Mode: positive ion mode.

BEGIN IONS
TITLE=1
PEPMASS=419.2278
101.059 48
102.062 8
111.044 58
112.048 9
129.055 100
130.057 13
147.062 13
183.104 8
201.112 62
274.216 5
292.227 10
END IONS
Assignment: [M+H]+ of C20H34O9; best candidate, uncertain: (AA-BD)2 linear, O=C(O)CCCCC(=O)OCCCCOC(=O)CCCCC(=O)OCCCCO. Likely class: Hydroxy acids and derivatives. Eluted at 5.1 min.
Candidates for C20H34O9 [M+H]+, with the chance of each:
  (AA-BD)2 linear, O=C(O)CCCCC(=O)OCCCCOC(=O)CCCCC(=O)OCCCCO (60%)
  other (40%)
Peak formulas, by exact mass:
  m/z 101.059 C5H9O2+
  m/z 111.044 C6H7O2+
  m/z 129.055 C6H9O3+
  m/z 201.112 C10H17O4+

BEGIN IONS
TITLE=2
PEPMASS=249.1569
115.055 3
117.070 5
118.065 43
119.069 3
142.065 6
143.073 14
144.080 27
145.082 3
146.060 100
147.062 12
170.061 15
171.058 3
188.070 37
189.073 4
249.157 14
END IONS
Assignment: Ion formula C12H22N2NaO2+; adduct and structure open. This ion alone may not settle the call. Much of the strong signal is not assigned to this ion. Eluted at 1.5 min.

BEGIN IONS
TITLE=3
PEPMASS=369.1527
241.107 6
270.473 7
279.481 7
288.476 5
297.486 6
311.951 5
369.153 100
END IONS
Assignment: Best ion formula, uncertain: C16H26NaO8+. This ion alone may not settle the call. Eluted at 4.7 min.

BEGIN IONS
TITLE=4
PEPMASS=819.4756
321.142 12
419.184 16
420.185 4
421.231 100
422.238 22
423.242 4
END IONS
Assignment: Best ion formula, uncertain: C36H78NaO14P2+. Eluted at 7.3 min.

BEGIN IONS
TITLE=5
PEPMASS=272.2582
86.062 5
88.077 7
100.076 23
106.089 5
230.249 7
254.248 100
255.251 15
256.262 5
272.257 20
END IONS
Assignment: Likely formula C16H33NO2 ([M+H]+, ion C16H34NO2+). Eluted at 5.9 min.
Candidates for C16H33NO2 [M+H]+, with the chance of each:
  CCCCCCCCCCCCN1CCOC(O)C1 (in silico) (11%)
  other (89%)
Peak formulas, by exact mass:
  m/z 100.076 C5H10NO+
  m/z 254.248 C16H32NO+ (loss of H2O)
  m/z 272.257 C16H34NO2+ (precursor)

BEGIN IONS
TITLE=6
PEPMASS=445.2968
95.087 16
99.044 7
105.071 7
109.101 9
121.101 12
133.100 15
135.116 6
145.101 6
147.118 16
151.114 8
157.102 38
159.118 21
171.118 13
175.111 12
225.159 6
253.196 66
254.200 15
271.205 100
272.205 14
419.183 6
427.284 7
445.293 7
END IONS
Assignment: Small ions: 121.101 C9H13+, 109.101 C8H13+. Eluted at 7.2 min.

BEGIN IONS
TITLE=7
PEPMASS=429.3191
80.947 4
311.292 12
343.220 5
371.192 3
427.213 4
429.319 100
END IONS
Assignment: Ion formula C24H45O6+; adduct and structure open. A better scan would help confirm this. Eluted at 7.9 min.

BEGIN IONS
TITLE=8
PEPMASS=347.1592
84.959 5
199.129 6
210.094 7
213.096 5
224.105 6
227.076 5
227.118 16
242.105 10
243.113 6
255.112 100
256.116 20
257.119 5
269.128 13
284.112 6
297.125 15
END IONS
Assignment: Likely formula C18H22N2O5 ([M+H]+, ion C18H23N2O5+). Eluted at 4.6 min.

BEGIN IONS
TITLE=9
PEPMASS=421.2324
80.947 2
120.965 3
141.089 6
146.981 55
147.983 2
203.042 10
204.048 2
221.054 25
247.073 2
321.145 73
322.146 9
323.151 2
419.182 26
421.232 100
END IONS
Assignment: Ion formula C18H39NaO7P+; adduct and structure open. Eluted at 7.3 min.

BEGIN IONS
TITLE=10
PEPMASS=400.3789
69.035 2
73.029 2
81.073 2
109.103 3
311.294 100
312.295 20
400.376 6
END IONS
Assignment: Tentatively 2-hydroxyethyl-dimethyl-(2-octadecanoyloxyethyl)azanium, CCCCCCCCCCCCCCCCCC(=O)OCC[N+](C)(C)CCO or a related isomer (C24H50NO3, [M]+). Eluted at 8.3 min.
Candidates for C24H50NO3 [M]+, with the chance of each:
  2-hydroxyethyl-dimethyl-(2-octadecanoyloxyethyl)azanium, CCCCCCCCCCCCCCCCCC(=O)OCC[N+](C)(C)CCO (42%)
  other (58%)
Peak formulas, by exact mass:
  m/z 311.294 C20H39O2+ (loss of C4H11NO)
  m/z 400.376 C24H50NO3+ (precursor)

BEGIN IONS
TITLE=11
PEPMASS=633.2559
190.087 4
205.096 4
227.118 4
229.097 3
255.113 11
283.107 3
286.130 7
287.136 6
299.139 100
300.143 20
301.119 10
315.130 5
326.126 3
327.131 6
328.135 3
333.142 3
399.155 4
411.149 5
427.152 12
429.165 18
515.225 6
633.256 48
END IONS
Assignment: Best ion formula, uncertain: C33H37N4O9+. Eluted at 5.8 min.
Peak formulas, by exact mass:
  m/z 205.096 C11H13N2O2+
  m/z 227.118 C14H15N2O+
  m/z 255.113 C15H15N2O2+
  m/z 287.136 C11H19N4O5+
  m/z 299.139 C17H19N2O3+
  m/z 301.119 C16H17N2O4+
  m/z 315.130 C12H19N4O6+
  m/z 327.131 C13H19N4O6+
  m/z 399.155 C21H23N2O6+
  m/z 427.152 C25H21N3O4+•
  m/z 429.165 C22H25N2O7+
  m/z 633.256 C33H37N4O9+ (precursor)

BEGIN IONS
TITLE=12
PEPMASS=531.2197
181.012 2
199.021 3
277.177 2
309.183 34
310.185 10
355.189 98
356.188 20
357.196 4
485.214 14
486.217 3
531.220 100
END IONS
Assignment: Likely formula C26H36O10 ([M+Na]+, ion C26H36NaO10+). Eluted at 6.0 min.
Peak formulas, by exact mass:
  m/z 309.183 C19H26NaO2+
  m/z 355.189 C20H28NaO4+
  m/z 485.214 C25H34NaO8+ (loss of CH2O2)
  m/z 531.220 C26H36NaO10+ (precursor)

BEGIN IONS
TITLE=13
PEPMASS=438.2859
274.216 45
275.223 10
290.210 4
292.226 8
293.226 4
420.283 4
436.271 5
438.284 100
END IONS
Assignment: Best ion formula, uncertain: C24H40NO6+. Eluted at 4.7 min.
Peak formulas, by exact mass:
  m/z 274.216 C18H28NO+
  m/z 275.223 C15H31O4+
  m/z 292.226 C18H30NO2+
  m/z 293.226 C22H29+
  m/z 438.284 C24H40NO6+ (precursor)

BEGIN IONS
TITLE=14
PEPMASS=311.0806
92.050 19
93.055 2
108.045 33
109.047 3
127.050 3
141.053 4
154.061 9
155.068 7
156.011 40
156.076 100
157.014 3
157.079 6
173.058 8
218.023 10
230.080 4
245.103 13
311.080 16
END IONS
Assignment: [M+H]+ of C12H14N4O4S, probably Sulfadimethoxine, COc1cc(NS(=O)(=O)c2ccc(N)cc2)nc(OC)n1. Likely class: Benzene and substituted derivatives. Eluted at 4.4 min.
Candidates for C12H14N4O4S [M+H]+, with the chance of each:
  Sulfadimethoxine, COc1cc(NS(=O)(=O)c2ccc(N)cc2)nc(OC)n1 (79%)
  sulphamoprine, COc1cc(OC)nc(NS(=O)(=O)c2ccc(N)cc2)n1 (9%)
  Sulfadoxine, COc1ncnc(NS(=O)(=O)c2ccc(N)cc2)c1OC (5%)
  other (7%)
Peak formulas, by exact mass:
  m/z 92.050 C6H6N+ from *c1ccc(N)cc1
  m/z 108.045 C6H6NO+
  m/z 154.061 C6H8N3O2+ from *Nc1cc(OC)nc(OC)n1
  m/z 156.011 C6H6NO2S+ from *S(=O)(=O)c1ccc(N)cc1
  m/z 156.076 C6H10N3O2+ from *Nc1cc(OC)nc(OC)n1
  m/z 218.023 C6H8N3O4S+ from *S(=O)(=O)Nc1cc(OC)nc(OC)n1
  m/z 245.103 C12H13N4O2+ (loss of H2O2S)
  m/z 311.080 C12H15N4O4S+ (precursor)

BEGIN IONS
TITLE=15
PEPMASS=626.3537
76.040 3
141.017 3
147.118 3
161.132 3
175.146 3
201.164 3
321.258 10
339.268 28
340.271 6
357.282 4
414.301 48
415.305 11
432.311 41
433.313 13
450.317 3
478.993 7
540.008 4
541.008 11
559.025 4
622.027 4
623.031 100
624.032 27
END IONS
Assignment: Likely formula C32H51NO11 ([M+H]+, ion C32H52NO11+). Eluted at 5.3 min.

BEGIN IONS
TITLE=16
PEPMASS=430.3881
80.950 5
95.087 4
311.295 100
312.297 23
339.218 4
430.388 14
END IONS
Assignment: Best ion formula, uncertain: C25H52NO4+. A better scan would help confirm this. Eluted at 8.1 min.
Peak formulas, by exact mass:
  m/z 311.295 C20H39O2+
  m/z 430.388 C25H52NO4+ (precursor)

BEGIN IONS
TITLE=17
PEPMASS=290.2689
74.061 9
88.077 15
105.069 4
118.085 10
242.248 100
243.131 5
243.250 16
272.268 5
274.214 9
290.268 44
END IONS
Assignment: Best ion formula, uncertain: C16H36NO3+. Eluted at 5.8 min.
Candidates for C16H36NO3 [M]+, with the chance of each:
  dodecyl-hydroxy-bis(2-hydroxyethyl)azanium, CCCCCCCCCCCC[N+](O)(CCO)CCO (43%)
  other (57%)
Peak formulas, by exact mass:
  m/z 74.061 C3H8NO+
  m/z 88.077 C4H10NO+
  m/z 105.069 C8H9+
  m/z 242.248 C15H32NO+ (loss of CH4O2)
  m/z 290.268 C16H36NO3+ (precursor)

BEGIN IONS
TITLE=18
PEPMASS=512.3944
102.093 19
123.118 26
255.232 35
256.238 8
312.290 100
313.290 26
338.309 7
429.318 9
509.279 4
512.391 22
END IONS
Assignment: Tentative formulas, best first: C29H54NO6+ (score 0.25, explains 39%). Eluted at 7.3 min.

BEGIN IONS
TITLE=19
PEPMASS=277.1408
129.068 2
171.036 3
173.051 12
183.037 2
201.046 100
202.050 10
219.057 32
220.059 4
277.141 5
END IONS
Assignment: Ion formula C14H22NaO4+; adduct and structure open. This ion alone may not settle the call. Much of the strong signal is not assigned to this ion. Eluted at 5.5 min.

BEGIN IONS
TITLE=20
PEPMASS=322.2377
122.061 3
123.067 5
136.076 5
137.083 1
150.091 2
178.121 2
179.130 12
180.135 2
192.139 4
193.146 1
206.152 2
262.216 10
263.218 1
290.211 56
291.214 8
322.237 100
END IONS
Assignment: Tentatively methyl 12-(5-hydroxy-6-methyl-2-pyridinyl)dodecanoate, COC(=O)CCCCCCCCCCCc1ccc(O)c(C)n1 or a related isomer (C19H31NO3, [M+H]+). Eluted at 5.3 min.
Candidates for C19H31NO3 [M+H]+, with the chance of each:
  methyl 12-(5-hydroxy-6-methyl-2-pyridinyl)dodecanoate, COC(=O)CCCCCCCCCCCc1ccc(O)c(C)n1 (27%)
  other (73%)
Peak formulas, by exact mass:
  m/z 122.061 C7H8NO+
  m/z 136.076 C8H10NO+
  m/z 179.130 C11H17NO+•
  m/z 192.139 C12H18NO+
  m/z 262.216 C17H28NO+ (loss of C2H4O2)
  m/z 290.211 C18H28NO2+ (loss of CH4O)
  m/z 322.237 C19H32NO3+ (precursor)

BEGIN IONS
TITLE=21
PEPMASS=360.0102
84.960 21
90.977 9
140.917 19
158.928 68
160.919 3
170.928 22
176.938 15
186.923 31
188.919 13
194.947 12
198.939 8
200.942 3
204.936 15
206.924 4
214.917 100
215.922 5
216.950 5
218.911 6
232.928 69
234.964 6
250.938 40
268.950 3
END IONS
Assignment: Reads as inorganic or metal-containing ion. Eluted at 0.2 min.

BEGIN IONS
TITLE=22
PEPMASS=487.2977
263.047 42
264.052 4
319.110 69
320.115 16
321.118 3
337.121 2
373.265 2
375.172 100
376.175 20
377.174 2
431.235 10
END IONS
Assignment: [M+H]+ of C29H43O4P; best candidate, uncertain: CC(C)(C)c1cc2c(c(C(C)(C)C)c1)OP(=O)(O)Oc1c(cc(C(C)(C)C)cc1C(C)(C)C)C2. Likely class: Organic phosphoric acids and derivatives. Eluted at 8.2 min.
Candidates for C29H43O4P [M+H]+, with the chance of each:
  CC(C)(C)c1cc2c(c(C(C)(C)C)c1)OP(=O)(O)Oc1c(cc(C(C)(C)C)cc1C(C)(C)C)C2 (53%)
  CC(C)(C)c1ccc2c(C(C)(C)C)c1Cc1c(C(C)(C)C)ccc(c1C(C)(C)C)OP(=O)(O)O2 (4%)
  COP1(=O)Oc2c(cc(C(C)(C)C)cc2C(C)(C)C)-c2cc(C(C)(C)C)cc(C(C)(C)C)c2O1 (4%)
  CC(C)(C)c1cc2c(c(C(C)(C)C)c1)Cc1c(cc(C(C)(C)C)cc1C(C)(C)C)OP(=O)(O)O2 (4%)
  other (35%)
Peak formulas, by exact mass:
  m/z 263.047 C13H12O4P+
  m/z 319.110 C17H20O4P+
  m/z 375.172 C21H28O4P+
  m/z 431.235 C25H36O4P+ (loss of C4H8)

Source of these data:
Source: Homo sapiens
Instrument: maXis
Preparation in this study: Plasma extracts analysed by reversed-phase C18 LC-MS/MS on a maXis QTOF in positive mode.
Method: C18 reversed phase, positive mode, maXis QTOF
Material: blood plasma
Data set: ONR - Human-Plasma - QTOF
Tags: human, plasma
Repository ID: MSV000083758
